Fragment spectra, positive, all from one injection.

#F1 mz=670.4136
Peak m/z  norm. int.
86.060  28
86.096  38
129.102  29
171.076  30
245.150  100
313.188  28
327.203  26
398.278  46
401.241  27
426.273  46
Ion formula probably C31H56N7O9+. Another ion of the same compound would help confirm this. (p = 0.56). It comes off at 291 s.

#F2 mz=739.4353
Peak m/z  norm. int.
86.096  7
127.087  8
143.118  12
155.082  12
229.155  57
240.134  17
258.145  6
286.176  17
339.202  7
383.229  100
Low-mass fragments fit 155.082 C7H11N2O2+, 143.118 C7H15N2O+, 127.087 C6H11N2O+. No formula scored well. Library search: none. It comes off at 292 s.

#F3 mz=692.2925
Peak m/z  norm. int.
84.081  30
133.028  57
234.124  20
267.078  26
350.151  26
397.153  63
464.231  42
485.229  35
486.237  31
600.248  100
Low-mass fragments fit 84.081 C5H10N+. Often a marker: 84.081 (lysine or pipecolate immonium); isomers are possible. Candidate ion formulas, none certain: C38H43N3NaO8+ 0.12. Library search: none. It comes off at 293 s.

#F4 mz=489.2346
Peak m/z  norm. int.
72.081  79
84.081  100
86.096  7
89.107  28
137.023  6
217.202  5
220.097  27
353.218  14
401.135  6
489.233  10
Fragments: 89.107 C4H13N2+, 84.081 C5H10N+, 72.081 C4H10N+. [M+H]+ of C24H32N4O7, probably Cepaciachelin, NCCCCNC(=O)C(CCCCNC(=O)c1cccc(O)c1O)NC(=O)c1cccc(O)c1O. Likely class: Benzene and substituted derivatives. (p = 0.73). It comes off at 293 s.
Structure candidates for C24H32N4O7 [M+H]+, most likely first: Cepaciachelin, NCCCCNC(=O)C(CCCCNC(=O)c1cccc(O)c1O)NC(=O)c1cccc(O)c1O (73%); something else (27%)

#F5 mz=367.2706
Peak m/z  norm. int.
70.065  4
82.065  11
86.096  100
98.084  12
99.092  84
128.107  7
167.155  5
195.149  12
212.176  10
Candidate ion formulas, none certain: C19H35N4O3+ 0.75. Top candidate: [M+H]+ of C19H34N4O3. Assuming C19H35N4O3+: assigned ions: 195.149 C11H19N2O+, 99.092 C5H11N2+, 86.096 C5H12N+, 82.065 C5H8N+. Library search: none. It comes off at 296 s.

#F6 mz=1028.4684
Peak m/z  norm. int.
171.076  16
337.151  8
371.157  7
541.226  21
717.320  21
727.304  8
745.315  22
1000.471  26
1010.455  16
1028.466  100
Mass differences fit H2O to 1010.455, CO to 1000.471. Low-mass fragments fit 171.076 C7H11N2O3+. No formula scored well. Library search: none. It comes off at 299 s.

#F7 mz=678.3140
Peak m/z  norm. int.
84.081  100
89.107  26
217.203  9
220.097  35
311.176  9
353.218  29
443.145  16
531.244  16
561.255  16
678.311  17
Assigned ions: 220.097 C12H14NO3+, 89.107 C4H13N2+, 84.081 C5H10N+. Ion formula probably C35H44N5O9+. (p = 0.51). It comes off at 301 s.

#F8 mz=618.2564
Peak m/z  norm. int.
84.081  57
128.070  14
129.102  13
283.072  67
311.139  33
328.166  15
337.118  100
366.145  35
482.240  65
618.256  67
Low-mass fragments fit 84.081 C5H10N+. Often a marker: 84.081 (lysine or pipecolate immonium); isomers are possible. No formula scored well. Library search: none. It comes off at 302 s.

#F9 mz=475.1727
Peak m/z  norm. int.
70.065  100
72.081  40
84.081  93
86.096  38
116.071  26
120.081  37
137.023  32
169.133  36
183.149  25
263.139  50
Low-mass fragments fit 84.081 C5H10N+, 72.081 C4H10N+, 70.065 C4H8N+. Often a marker: 84.081 (lysine or pipecolate immonium), 70.065 (proline immonium); isomers are possible. Candidate ion formulas, none certain: C24H31N2O4S2+ 0.13; C23H27N2O9+ 0.11. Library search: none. It comes off at 303 s.

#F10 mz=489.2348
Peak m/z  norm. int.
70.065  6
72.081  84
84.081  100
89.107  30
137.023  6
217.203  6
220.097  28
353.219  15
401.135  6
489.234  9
Assigned ions: 84.081 C5H10N+, 72.081 C4H10N+. [M+H]+ of C24H32N4O7, probably Cepaciachelin, NCCCCNC(=O)C(CCCCNC(=O)c1cccc(O)c1O)NC(=O)c1cccc(O)c1O. Likely class: Benzene and substituted derivatives. (p = 0.73). It comes off at 303 s.
Structure candidates for C24H32N4O7 [M+H]+, most likely first: Cepaciachelin, NCCCCNC(=O)C(CCCCNC(=O)c1cccc(O)c1O)NC(=O)c1cccc(O)c1O (73%); something else (27%)

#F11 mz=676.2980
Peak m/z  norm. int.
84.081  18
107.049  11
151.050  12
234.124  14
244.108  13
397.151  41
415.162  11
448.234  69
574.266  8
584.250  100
Low-mass fragments fit 107.049 C7H7O+, 84.081 C5H10N+. Often a marker: 84.081 (lysine or pipecolate immonium); isomers are possible. No formula scored well. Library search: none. It comes off at 304 s.

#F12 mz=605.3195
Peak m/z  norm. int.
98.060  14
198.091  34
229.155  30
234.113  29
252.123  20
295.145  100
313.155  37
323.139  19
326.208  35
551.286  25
Mass differences fit 3 H2O to 551.286. Low-mass fragments fit 98.060 C5H8NO+. Candidate ion formulas, none certain: C30H45N4O9+ 0.29. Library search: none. It comes off at 307 s.

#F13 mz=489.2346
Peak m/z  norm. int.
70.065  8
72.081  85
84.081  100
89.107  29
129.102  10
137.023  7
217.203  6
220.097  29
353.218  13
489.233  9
Fragments: 84.081 C5H10N+, 72.081 C4H10N+. [M+H]+ of C24H32N4O7, probably Cepaciachelin, NCCCCNC(=O)C(CCCCNC(=O)c1cccc(O)c1O)NC(=O)c1cccc(O)c1O. Likely class: Benzene and substituted derivatives. (p = 0.73). It comes off at 308 s.
Structure candidates for C24H32N4O7 [M+H]+, most likely first: Cepaciachelin, NCCCCNC(=O)C(CCCCNC(=O)c1cccc(O)c1O)NC(=O)c1cccc(O)c1O (73%); something else (27%)

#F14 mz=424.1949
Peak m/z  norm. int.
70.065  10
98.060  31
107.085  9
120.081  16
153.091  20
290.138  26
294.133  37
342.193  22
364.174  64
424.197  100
Mass differences fit C2H4O2 to 364.174. Low-mass fragments fit 120.081 C8H10N+, 98.060 C5H8NO+, 70.065 C4H8N+. Often a marker: 120.081 (phenylalanine immonium), 70.065 (proline immonium); isomers are possible. Candidate ion formulas, none certain: C19H31NNaO8+ 0.21. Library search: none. It comes off at 309 s.

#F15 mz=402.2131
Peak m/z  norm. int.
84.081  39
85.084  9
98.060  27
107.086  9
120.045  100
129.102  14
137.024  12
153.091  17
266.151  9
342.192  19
Mass differences fit C2H4O2 to 342.192. Ion formula probably C19H32NO8+. A better scan would help confirm this. (p = 0.87). It comes off at 309 s.

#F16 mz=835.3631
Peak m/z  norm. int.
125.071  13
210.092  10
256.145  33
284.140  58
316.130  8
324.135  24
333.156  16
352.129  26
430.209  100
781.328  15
Low-mass fragments fit 125.071 C6H9N2O+. No formula scored well. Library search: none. It comes off at 312 s.

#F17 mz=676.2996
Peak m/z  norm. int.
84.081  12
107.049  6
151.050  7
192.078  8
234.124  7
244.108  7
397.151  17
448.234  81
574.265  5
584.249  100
Low-mass fragments fit 107.049 C7H7O+, 84.081 C5H10N+. No formula scored well. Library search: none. It comes off at 312 s.

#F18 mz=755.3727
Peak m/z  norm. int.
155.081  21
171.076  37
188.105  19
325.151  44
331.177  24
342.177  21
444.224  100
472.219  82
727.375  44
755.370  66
Mass differences fit CO to 727.375. Low-mass fragments fit 171.076 C7H11N2O3+, 155.081 C7H11N2O2+. No formula scored well. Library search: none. It comes off at 313 s.

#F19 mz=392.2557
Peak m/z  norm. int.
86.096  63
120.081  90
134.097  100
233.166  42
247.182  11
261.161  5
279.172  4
Tentatively Phe-Leu-Ile, CCC(C)C(NC(=O)C(CC(C)C)NC(=O)C(N)Cc1ccccc1)C(=O)O or a related isomer (C21H33N3O4, [M+H]+). A better scan would help confirm this. (p = 0.51). It comes off at 316 s.

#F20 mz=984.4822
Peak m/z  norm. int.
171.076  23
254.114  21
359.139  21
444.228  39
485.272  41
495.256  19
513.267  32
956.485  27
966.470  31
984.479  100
Mass differences fit H2O to 966.470, CO to 956.485. Low-mass fragments fit 171.076 C7H11N2O3+. No formula scored well. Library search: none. It comes off at 318 s.

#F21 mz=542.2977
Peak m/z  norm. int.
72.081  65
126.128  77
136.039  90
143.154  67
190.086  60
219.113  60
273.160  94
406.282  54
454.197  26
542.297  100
Assigned ions: 273.160 C16H21N2O2+, 136.039 C7H6NO2+. Likely formula C28H39N5O6 ([M+H]+, ion C28H40N5O6+). Likely class: Benzene and substituted derivatives. (p = 0.78). It comes off at 320 s.

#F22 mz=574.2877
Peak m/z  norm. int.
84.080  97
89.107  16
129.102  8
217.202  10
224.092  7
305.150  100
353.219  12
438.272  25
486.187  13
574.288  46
Ion formula probably C28H40N5O8+. (p = 0.51). It comes off at 321 s.

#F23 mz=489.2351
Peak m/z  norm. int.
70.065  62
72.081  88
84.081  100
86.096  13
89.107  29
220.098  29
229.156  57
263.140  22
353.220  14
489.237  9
Tentatively Cepaciachelin, NCCCCNC(=O)C(CCCCNC(=O)c1cccc(O)c1O)NC(=O)c1cccc(O)c1O (C24H32N4O7, [M+H]+). Likely class: Benzene and substituted derivatives. A better scan would help confirm this. (p = 0.63). It comes off at 322 s.
Structure candidates for C24H32N4O7 [M+H]+, most likely first: Cepaciachelin, NCCCCNC(=O)C(CCCCNC(=O)c1cccc(O)c1O)NC(=O)c1cccc(O)c1O (63%); something else (37%)

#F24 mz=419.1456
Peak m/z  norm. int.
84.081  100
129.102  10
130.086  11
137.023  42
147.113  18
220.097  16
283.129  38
Tentatively Azotochelin, O=C(NCCCCC(NC(=O)c1cccc(O)c1O)C(=O)O)c1cccc(O)c1O (C20H22N2O8, [M+H]+). (p = 0.68). It comes off at 323 s.
Structure candidates for C20H22N2O8 [M+H]+, most likely first: Azotochelin, O=C(NCCCCC(NC(=O)c1cccc(O)c1O)C(=O)O)c1cccc(O)c1O (68%); something else (32%)

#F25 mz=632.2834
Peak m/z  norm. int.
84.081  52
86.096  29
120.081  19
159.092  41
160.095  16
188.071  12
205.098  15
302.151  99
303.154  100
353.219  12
Likely formula C32H37N7O7 ([M+H]+, ion C32H38N7O7+). Likely class: Polypeptides. A better scan would help confirm this. (p = 0.92). It comes off at 324 s.

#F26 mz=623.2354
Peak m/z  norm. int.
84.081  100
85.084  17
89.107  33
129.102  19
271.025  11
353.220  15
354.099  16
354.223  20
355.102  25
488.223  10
Low-mass fragments fit 129.102 C6H13N2O+, 89.107 C4H13N2+, 84.081 C5H10N+. Often a marker: 84.081 (lysine or pipecolate immonium); isomers are possible. No formula scored well. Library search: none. It comes off at 325 s.

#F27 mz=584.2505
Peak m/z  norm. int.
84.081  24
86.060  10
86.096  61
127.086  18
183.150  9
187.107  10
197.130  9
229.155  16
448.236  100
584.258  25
Low-mass fragments fit 127.086 C6H11N2O+, 86.096 C5H12N+, 84.081 C5H10N+. Often a marker: 86.096 (leucine or isoleucine immonium), 84.081 (lysine or pipecolate immonium); isomers are possible. Candidate ion formulas, none certain: C32H34N5O6+ 0.09. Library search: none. It comes off at 327 s.

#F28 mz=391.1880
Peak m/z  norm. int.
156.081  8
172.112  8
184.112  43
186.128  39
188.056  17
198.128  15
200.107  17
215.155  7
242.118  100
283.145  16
Reads as calcium adduct ion (CaC17H32N2O4Na+). (p = 0.52). It comes off at 329 s.

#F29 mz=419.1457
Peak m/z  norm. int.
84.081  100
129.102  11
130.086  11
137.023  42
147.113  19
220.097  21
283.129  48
Peaks explained: 283.129 C13H19N2O5+, 84.081 C5H10N+. Tentatively Azotochelin, O=C(NCCCCC(NC(=O)c1cccc(O)c1O)C(=O)O)c1cccc(O)c1O (C20H22N2O8, [M+H]+). (p = 0.68). It comes off at 329 s.
Structure candidates for C20H22N2O8 [M+H]+, most likely first: Azotochelin, O=C(NCCCCC(NC(=O)c1cccc(O)c1O)C(=O)O)c1cccc(O)c1O (68%); something else (32%)

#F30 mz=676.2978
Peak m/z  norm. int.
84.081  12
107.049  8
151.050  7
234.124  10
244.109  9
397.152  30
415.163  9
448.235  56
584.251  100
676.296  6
Low-mass fragments fit 107.049 C7H7O+, 84.081 C5H10N+. No formula scored well. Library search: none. It comes off at 332 s.

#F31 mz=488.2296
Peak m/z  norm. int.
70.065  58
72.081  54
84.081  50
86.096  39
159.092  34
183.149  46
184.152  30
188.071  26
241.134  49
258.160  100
Tentatively NC(Cc1c[nH]c2ccccc12)C(=O)N1CCCC1C(=O)NC(Cc1c[nH]c2ccccc12)C(=O)O or a related isomer (C27H29N5O4, [M+H]+). A better scan would help confirm this. (p = 0.64). It comes off at 334 s.
Structure candidates for C27H29N5O4 [M+H]+, most likely first: NC(Cc1c[nH]c2ccccc12)C(=O)N1CCCC1C(=O)NC(Cc1c[nH]c2ccccc12)C(=O)O (64%); something else (36%)

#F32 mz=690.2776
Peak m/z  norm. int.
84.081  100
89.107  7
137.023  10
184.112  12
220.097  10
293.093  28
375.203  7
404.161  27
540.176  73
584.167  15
Low-mass fragments fit 89.107 C4H13N2+, 84.081 C5H10N+. Often a marker: 84.081 (lysine or pipecolate immonium); isomers are possible. Candidate ion formulas, none certain: C35H40N5O10+ 0.27. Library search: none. It comes off at 339 s.

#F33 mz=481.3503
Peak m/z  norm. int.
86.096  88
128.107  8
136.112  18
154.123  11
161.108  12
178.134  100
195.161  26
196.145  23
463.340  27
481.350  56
Mass differences fit H2O to 463.340. Peaks explained: 463.340 C24H43N6O3+, 178.134 C10H16N3+, 86.096 C5H12N+. Likely formula C24H44N6O4 ([M+H]+, ion C24H45N6O4+). Likely class: Carboxylic acids and derivatives. (p = 0.84). It comes off at 341 s.

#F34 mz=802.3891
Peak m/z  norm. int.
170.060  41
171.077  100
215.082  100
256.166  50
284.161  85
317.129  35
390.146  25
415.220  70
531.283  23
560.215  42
Likely formula C40H51N9O9 ([M+H]+, ion C40H52N9O9+). Likely class: Carboxylic acids and derivatives. A better scan would help confirm this. (p = 0.83). It comes off at 345 s.

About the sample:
Sample origin: Burkholderia
MS platform: Orbitrap ID-X
Run details: extract: butanol; medium: 2S4G; method: Orbitrap ID-X LC-MS/MS
Dataset: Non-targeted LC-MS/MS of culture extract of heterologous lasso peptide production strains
